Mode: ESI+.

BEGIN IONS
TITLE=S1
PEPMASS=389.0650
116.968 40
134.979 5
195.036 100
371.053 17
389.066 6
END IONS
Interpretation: The ion at 195.036 would be the monomer if this is a proton-bound dimer. No formula scored well. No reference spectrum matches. Elutes at 2.9 min.

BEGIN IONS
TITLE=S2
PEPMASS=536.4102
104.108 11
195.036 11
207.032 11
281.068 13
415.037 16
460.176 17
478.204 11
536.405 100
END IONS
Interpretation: Ion formula probably C28H59NO6P+. This scan alone may not settle the call. Elutes at 2.9 min.

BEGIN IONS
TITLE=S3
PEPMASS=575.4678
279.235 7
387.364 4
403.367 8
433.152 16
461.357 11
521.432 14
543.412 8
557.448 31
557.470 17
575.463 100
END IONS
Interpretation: No formula scored well. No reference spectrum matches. Elutes at 2.9 min.

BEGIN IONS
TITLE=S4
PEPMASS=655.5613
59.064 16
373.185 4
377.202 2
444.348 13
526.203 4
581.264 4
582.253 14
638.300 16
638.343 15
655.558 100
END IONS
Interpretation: Ion formula C38H75N2O6+; adduct and structure open. This ion alone may not settle the call. Elutes at 2.9 min.

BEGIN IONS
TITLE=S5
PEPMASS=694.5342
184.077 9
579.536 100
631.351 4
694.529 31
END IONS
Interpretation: Ion formula probably C37H77NO8P+. This scan alone may not settle the call. Elutes at 3.0 min.

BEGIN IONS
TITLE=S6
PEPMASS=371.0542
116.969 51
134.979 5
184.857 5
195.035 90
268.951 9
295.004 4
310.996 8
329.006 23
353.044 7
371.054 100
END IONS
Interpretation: Reads as metal adduct ion. Estimated probability 0.78. Elutes at 3.1 min.

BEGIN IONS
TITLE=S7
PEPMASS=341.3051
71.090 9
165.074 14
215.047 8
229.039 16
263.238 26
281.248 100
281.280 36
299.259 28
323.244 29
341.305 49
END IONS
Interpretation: Ion formula probably C21H41O3+. Likely class: Fatty Acyls. Estimated probability 0.89. Elutes at 3.1 min.
Ranked candidates: propan-2-yl 8-(3-octyloxiran-2-yl)octanoate, CCCCCCCCC1OC1CCCCCCCC(=O)OC(C)C as [M+H]+: 6%; propan-2-yl 2-pentadecan-2-yloxirane-2-carboxylate, CCCCCCCCCCCCCC(C)C1(C(=O)OC(C)C)CO1 as [M+H]+: 4%; CC(COCCOC(C)C)CC(=O)CC1CC(C)(C)CC(C)(C)C1 as [M+H]+: 4%; propyl 9,10-dihydroxyoctadecanoate, CCCCCCCCC(O)C(O)CCCCCCCC(=O)OCCC as [M+H-H2O]+: 3%; other: 83%
Peak assignments: 263.238: C18H31O+ loss of C3H10O2; 281.248: C18H33O2+ loss of C3H8O; 299.259: C18H35O3+ loss of C3H6; 341.305: precursor

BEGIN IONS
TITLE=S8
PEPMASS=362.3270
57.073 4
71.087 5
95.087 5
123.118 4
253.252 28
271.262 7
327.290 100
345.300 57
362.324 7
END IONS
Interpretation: Likely the lipid MG 17:0 (C20H40O4, [M+NH4]+). Estimated probability 0.83. Elutes at 3.1 min.
Peak assignments: 253.252: C17H33O+; 271.262: C17H35O2+ loss of C3H9NO2; 327.290: C20H39O3+ loss of H2O + NH3; 345.300: C20H41O4+ loss of NH3; 362.324: precursor

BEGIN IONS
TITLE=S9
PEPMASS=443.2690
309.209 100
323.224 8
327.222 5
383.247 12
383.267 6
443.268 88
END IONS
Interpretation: Precursor loses C2H4O2 to 383.247. Ranked ion formulas (unconfirmed): C21H39N4O4S+ 0.12. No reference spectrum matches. Elutes at 3.1 min.

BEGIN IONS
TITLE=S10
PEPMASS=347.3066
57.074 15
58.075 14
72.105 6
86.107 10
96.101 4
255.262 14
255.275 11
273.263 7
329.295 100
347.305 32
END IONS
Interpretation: Ranked ion formulas (unconfirmed): C22H39N2O+ 0.48; C20H44O2P+ 0.08. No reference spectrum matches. Elutes at 3.2 min.

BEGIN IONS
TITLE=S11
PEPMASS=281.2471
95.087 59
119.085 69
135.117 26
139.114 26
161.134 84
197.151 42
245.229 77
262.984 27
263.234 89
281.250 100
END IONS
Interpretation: Ion C18H33O2+, likely [M+H]+ of C18H32O2; structure open. Elutes at 3.2 min.

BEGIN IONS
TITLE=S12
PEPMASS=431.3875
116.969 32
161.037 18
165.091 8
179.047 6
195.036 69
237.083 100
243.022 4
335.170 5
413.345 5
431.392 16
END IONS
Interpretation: Ion formula probably C29H51O2+. Some main peaks are unassigned, so the spectrum may be mixed. Elutes at 3.2 min.

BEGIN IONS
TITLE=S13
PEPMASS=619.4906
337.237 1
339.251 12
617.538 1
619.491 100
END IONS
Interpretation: Ion formula probably C36H68NaO6+. Estimated probability 0.84. Elutes at 3.2 min.
Peak assignments: 339.251: C18H36NaO4+; 619.491: precursor

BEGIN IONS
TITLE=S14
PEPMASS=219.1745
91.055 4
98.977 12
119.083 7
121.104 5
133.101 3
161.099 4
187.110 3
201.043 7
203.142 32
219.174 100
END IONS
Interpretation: Ion formula C15H23O+; adduct and structure open. This scan alone may not settle the call. Elutes at 3.3 min.

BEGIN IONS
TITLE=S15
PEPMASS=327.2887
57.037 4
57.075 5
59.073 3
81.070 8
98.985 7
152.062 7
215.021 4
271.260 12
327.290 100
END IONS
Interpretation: Ion formula C20H39O3+; adduct and structure open. This ion alone may not settle the call. Elutes at 3.3 min.

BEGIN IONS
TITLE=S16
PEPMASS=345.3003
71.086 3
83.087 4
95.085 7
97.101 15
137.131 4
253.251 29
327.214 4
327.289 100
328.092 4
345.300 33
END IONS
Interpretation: Tentatively the lipid MG 17:0 (C20H40O4, [M+H]+). Estimated probability 0.62. Elutes at 3.3 min.
Peak assignments: 95.085: C7H11+; 97.101: C7H13+; 327.289: C20H39O3+ loss of H2O; 345.300: precursor

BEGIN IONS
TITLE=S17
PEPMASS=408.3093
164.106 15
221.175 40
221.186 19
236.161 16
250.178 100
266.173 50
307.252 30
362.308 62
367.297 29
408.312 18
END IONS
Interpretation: Ion formula probably C24H42NO4+. This scan alone may not settle the call. Elutes at 3.3 min.

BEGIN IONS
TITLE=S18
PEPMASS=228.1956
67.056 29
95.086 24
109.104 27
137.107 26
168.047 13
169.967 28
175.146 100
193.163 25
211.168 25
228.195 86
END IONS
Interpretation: Ion formula C13H26NO2+; adduct and structure open. This scan alone may not settle the call. Elutes at 3.3 min.

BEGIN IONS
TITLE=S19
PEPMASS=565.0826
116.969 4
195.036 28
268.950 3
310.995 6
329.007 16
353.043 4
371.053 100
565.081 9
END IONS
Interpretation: Ranked ion formulas (unconfirmed): C16H27N2O16P2+ 0.37. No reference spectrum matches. Elutes at 3.4 min.

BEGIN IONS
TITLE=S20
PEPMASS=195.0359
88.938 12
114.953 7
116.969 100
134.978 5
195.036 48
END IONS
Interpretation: Reads as inorganic or metal-containing ion. Estimated probability 0.80. Elutes at 3.4 min.

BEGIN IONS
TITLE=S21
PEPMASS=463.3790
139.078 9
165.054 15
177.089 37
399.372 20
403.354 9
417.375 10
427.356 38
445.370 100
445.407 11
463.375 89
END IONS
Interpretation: Precursor loses H2O to 445.370, CH2O2 to 417.375. No formula scored well. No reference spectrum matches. Elutes at 3.4 min.

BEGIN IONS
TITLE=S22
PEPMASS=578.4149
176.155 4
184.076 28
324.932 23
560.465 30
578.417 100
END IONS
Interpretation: Ion formula C30H61NO7P+; adduct and structure open. This scan alone may not settle the call. Elutes at 3.4 min.

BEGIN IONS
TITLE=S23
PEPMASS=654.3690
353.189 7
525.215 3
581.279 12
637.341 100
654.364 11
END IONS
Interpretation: Ranked ion formulas (unconfirmed): C34H56NO9S+ 0.18. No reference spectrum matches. Elutes at 3.4 min.

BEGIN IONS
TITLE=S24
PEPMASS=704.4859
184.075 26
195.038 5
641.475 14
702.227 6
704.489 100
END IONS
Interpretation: Tentatively the lipid PS 31:0 (C37H72NO10P, [M+H-H2O]+). This scan alone may not settle the call. Estimated probability 0.67. Elutes at 3.4 min.
Peak assignments: 184.075: C12H10NO+; 704.489: precursor

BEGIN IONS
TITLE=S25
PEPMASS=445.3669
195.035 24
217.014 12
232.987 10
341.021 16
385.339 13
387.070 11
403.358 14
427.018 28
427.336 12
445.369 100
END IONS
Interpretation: Ion formula probably C29H49O3+. This scan alone may not settle the call. Elutes at 3.4 min.

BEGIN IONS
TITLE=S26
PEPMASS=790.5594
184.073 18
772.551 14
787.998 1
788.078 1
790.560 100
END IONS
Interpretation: Ion C42H81NO10P+, likely [M+H]+ of C42H80NO10P; structure open. Likely class: Glycerophospholipids. Estimated probability 0.71. Elutes at 3.6 min.
Peak assignments: 184.073: C5H15NO4P+; 772.551: C42H79NO9P+ loss of H2O; 790.560: precursor

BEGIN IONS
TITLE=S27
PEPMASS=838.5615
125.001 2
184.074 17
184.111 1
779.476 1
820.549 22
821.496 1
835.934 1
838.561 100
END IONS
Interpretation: Ion C46H81NO10P+, likely [M+H]+ of C46H80NO10P; structure open. Likely class: Glycerophospholipids. Estimated probability 0.78. Elutes at 3.6 min.
Peak assignments: 184.074: C5H15NO4P+; 820.549: C46H79NO9P+ loss of H2O; 838.561: precursor

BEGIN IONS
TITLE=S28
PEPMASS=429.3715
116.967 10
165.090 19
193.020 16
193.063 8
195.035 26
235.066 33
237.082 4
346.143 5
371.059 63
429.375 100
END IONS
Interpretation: Ion formula C29H49O2+; adduct and structure open. This scan alone may not settle the call. Elutes at 3.7 min.

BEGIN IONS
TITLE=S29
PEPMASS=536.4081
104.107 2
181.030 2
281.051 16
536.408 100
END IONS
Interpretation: Ion formula probably C28H59NO6P+. This scan alone may not settle the call. Elutes at 3.7 min.

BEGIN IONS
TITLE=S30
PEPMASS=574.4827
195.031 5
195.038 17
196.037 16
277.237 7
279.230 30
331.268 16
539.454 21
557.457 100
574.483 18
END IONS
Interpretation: Ion formula C36H64NO4+; adduct and structure open. This scan alone may not settle the call. Elutes at 3.7 min.

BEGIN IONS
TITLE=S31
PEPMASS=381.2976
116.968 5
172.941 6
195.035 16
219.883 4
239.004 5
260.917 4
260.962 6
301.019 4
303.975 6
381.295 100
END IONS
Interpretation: Ion formula probably C21H42NaO4+. This ion alone may not settle the call. Elutes at 3.7 min.

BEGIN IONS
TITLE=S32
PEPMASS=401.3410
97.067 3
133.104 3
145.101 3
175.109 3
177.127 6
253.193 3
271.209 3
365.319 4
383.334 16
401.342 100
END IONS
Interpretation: Ion formula C27H45O2+; adduct and structure open. Elutes at 3.7 min.

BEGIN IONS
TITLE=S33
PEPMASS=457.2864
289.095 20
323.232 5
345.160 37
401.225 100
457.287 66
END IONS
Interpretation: Ion C28H42O3P+, likely [M+H]+ of C28H41O3P; structure open. Estimated probability 0.71. Elutes at 3.7 min.
Ranked candidates for C28H41O3P [M+H]+: CC(C)(C)c1cc(C(C)(C)C)c2op(O)oc3c(C(C)(C)C)cc(C(C)(C)C)cc3c2c1: 27%; other: 73%
Peak assignments: 345.160: C20H26O3P+; 401.225: C24H34O3P+ loss of C4H8; 457.287: precursor

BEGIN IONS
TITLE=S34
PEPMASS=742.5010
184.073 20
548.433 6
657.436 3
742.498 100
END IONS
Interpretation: Likely the lipid PC 32:4;O (C40H72NO9P, [M+H]+). Estimated probability 0.78. Elutes at 3.8 min.
Peak assignments: 184.073: C5H15NO4P+; 548.433: C33H58NO5+; 657.436: C35H64NO8P+•; 742.498: precursor

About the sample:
Organism: Homo sapiens
Run details: material: plasma; method: QTOF positive mode
Study: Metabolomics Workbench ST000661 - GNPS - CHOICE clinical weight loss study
Keywords: Metabolomics Workbench, ST000661, MS analysis
